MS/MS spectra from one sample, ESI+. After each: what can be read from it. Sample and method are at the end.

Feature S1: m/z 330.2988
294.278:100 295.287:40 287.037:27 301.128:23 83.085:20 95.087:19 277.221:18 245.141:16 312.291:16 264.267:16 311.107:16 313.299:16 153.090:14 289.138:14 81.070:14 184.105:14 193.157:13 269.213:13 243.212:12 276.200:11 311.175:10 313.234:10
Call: Ion formula probably C19H40NO3+. Retention 5.2 min.
Possible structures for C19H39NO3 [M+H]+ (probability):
  3,4-dihydroxy-N-pentadecylbutanamide, CCCCCCCCCCCCCCCNC(=O)CC(O)CO, p=15%
  CCCCCCCCCCCCCCC(O)CC(=O)NCCO (in silico), p=3%
  not listed, p=82%
Annotated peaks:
  312.291 C19H38NO2+ loss of H2O
  294.278 C19H36NO+ loss of 2 H2O
  264.267 C18H34N+ loss of CH6O3
  153.090 C9H13O2+ loss of C10H27NO
  83.085 C6H11+
  81.070 C6H9+

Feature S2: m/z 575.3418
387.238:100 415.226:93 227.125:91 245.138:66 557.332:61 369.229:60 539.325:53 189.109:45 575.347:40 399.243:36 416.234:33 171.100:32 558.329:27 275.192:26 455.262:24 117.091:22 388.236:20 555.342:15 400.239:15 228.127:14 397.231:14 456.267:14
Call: Ion formula C29H51O11+; adduct and structure open. This scan alone may not settle the call. Retention 5.2 min.

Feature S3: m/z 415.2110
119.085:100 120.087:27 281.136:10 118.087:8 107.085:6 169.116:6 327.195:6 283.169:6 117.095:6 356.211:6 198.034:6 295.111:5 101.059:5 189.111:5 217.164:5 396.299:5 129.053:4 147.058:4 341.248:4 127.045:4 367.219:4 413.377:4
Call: Ion formula probably C24H31O6+. Retention 5.3 min.
Annotated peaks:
  327.195 C21H27O3+ loss of C3H4O3
  283.169 C19H23O2+ loss of C5H8O4
  189.111 C9H17O4+
  129.053 C6H9O3+
  119.085 C9H11+
  107.085 C8H11+
  101.059 C5H9O2+

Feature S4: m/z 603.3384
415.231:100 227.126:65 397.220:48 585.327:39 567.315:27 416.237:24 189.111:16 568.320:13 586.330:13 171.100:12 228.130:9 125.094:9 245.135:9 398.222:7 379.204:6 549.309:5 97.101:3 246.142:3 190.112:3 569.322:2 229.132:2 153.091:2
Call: Ion formula probably C30H51O12+. Retention 5.3 min.
Annotated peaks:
  585.327 C30H49O11+ loss of H2O
  567.315 C30H47O10+ loss of 2 H2O
  549.309 C30H45O9+ loss of 3 H2O
  415.231 C21H35O8+ loss of C9H16O4
  397.220 C21H33O7+
  227.126 C12H19O4+
  189.111 C9H17O4+

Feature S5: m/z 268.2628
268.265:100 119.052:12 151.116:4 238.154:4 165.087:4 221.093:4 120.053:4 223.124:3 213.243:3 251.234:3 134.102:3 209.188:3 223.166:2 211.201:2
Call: Ion formula probably C17H34NO+. This scan alone may not settle the call. Retention 5.3 min.

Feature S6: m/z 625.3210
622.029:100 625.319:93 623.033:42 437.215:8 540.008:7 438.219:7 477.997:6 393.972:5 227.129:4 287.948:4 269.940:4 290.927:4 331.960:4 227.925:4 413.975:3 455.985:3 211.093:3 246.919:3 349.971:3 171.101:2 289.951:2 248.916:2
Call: Ion formula probably C30H50NaO12+. This scan alone may not settle the call. Much of the strong signal is not assigned to this ion. Retention 5.3 min.

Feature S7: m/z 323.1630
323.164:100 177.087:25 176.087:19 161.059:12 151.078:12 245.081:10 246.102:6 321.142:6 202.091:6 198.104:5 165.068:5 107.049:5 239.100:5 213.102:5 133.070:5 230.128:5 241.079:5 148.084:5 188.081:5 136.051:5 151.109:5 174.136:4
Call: Ion formula probably C21H23O3+. This scan alone may not settle the call. Retention 5.3 min.

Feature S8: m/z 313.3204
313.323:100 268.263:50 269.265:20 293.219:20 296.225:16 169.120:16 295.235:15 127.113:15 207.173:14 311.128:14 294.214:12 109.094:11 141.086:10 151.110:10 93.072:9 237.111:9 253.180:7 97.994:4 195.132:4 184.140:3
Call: Ion formula C19H41N2O+; adduct and structure open. This scan alone may not settle the call. Retention 5.3 min.

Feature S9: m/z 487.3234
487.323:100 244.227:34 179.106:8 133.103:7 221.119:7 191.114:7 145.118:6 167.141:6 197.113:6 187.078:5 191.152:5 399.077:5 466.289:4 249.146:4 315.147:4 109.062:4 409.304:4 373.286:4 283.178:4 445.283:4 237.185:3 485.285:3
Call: Ion formula probably C24H48NaO8+. Another ion of the same compound would help confirm this. Retention 5.4 min.

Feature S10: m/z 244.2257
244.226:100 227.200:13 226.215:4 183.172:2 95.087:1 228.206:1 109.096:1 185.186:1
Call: [M+H]+ of C14H29NO2; a weak lead is N-lauroylethanolamine, CCCCCCCCCCCC(=O)NCCO or something close to it. Likely class: Organonitrogen compounds. Retention 5.4 min.
Possible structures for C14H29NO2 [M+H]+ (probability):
  N-lauroylethanolamine, CCCCCCCCCCCC(=O)NCCO, p=50%
  N-(3-hydroxypropyl)undecanamide, CCCCCCCCCCC(=O)NCCCO, p=11%
  2-aminoethyl dodecanoate, CCCCCCCCCCCC(=O)OCCN, p=5%
  not listed, p=34%
Annotated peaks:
  244.226 C14H30NO2+ (precursor)
  227.200 C14H27O2+ loss of NH3
  226.215 C14H28NO+ loss of H2O

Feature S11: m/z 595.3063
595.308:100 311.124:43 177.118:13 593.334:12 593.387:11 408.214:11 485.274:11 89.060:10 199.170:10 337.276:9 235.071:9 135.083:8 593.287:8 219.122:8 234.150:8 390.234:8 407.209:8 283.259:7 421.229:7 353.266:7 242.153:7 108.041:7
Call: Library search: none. No confident formula. Low-mass fragments fit 89.060 C4H9O2+. Commonly read as 89.060 (polyethylene glycol unit), though other structures fit. Retention 5.4 min.

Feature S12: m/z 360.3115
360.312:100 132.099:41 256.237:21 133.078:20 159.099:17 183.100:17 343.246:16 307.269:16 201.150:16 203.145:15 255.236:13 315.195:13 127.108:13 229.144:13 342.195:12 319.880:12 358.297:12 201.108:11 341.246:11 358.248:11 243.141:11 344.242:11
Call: Ion formula C20H42NO4+; adduct and structure open. This scan alone may not settle the call. Much of the strong signal is not assigned to this ion. Retention 5.5 min.

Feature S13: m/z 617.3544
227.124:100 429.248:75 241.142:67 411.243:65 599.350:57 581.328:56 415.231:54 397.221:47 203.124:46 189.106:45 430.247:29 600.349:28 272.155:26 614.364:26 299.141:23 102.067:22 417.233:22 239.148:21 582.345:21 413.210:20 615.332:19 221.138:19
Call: Ion formula C31H53O12+; adduct and structure open. This scan alone may not settle the call. Retention 5.5 min.

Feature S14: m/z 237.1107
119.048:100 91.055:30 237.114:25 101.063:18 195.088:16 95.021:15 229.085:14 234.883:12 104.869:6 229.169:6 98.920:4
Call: Ion formula C13H17O4+; adduct and structure open. This scan alone may not settle the call. Retention 5.5 min.
Possible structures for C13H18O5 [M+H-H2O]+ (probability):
  [3-hydroxy-2,2-bis(hydroxymethyl)propyl] 4-methylbenzoate, Cc1ccc(C(=O)OCC(CO)(CO)CO)cc1, p=10%
  not listed, p=90%
Annotated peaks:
  237.114 C13H17O4+ (precursor)
  119.048 C8H7O+ loss of C5H10O3
  91.055 C7H7+ loss of C6H10O4

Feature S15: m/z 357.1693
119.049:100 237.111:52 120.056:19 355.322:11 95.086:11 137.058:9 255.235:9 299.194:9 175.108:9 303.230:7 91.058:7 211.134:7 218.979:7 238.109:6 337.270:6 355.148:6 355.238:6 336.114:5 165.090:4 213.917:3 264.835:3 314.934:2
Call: Ion formula probably C21H25O5+. This scan alone may not settle the call. Retention 5.5 min.
Annotated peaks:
  237.111 C13H17O4+ loss of C8H8O
  211.134 C12H19O3+ loss of C9H6O2
  120.056 C8H8O+•
  119.049 C8H7O+
  95.086 C7H11+

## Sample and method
Organism: Homo sapiens
MS platform: maXis
Preparation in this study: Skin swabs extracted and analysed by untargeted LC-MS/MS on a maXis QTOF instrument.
Clinical group: psoriasis
Material: skin swab
Dataset: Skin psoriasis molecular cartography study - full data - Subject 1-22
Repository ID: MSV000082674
